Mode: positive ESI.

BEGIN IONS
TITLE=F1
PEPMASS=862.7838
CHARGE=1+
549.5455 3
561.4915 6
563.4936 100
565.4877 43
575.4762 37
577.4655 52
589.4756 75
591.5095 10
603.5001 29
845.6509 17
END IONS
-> Best ion formula, uncertain: C54H104NO6+. Eluted at 1675 s.

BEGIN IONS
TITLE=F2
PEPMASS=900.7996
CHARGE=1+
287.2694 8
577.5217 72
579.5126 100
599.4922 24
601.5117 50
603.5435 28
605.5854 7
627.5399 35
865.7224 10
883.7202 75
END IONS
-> Composition C57H106NO6+; not identified further. This scan alone may not settle the call. Eluted at 1678 s.

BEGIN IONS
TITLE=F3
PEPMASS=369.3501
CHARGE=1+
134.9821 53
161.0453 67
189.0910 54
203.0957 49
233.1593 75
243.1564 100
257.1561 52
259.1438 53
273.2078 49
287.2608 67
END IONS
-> Composition C27H45+; not identified further. This scan alone may not settle the call. Some main peaks are unassigned, so the spectrum may be mixed. Eluted at 1682 s.

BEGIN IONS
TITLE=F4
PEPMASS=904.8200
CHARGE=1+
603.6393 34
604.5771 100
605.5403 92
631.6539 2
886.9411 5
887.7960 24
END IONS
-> Losses from the precursor: NH3 to 887.7960. Best ion formula, uncertain: C57H108NO6+. What was isolated is the M+2 isotope of that ion. Eluted at 1682 s.

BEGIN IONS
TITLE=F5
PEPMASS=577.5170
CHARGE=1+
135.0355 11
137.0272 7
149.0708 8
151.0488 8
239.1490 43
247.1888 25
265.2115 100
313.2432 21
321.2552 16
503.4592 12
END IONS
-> Best ion formula, uncertain: C37H69O4+. This scan alone may not settle the call. Some main peaks are unassigned, so the spectrum may be mixed. Eluted at 1682 s.

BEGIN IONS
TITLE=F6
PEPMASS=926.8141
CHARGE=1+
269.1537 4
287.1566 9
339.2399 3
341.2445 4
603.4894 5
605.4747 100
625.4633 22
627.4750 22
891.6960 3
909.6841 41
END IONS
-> Best ion formula, uncertain: C59H108NO6+. Eluted at 1682 s.

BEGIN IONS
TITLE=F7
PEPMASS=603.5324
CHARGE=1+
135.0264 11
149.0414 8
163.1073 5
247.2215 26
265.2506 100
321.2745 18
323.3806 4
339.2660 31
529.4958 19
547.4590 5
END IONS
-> Best ion formula, uncertain: C39H71O4+. Eluted at 1684 s.

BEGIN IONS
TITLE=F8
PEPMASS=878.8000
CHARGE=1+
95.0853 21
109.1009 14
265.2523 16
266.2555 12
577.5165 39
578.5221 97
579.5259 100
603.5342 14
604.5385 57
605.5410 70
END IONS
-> Low-mass fragments fit 109.1009 C8H13+, 95.0853 C7H11+. No formula scored well. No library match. Eluted at 1690 s.

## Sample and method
Instrument: LTQ Velos ETD
This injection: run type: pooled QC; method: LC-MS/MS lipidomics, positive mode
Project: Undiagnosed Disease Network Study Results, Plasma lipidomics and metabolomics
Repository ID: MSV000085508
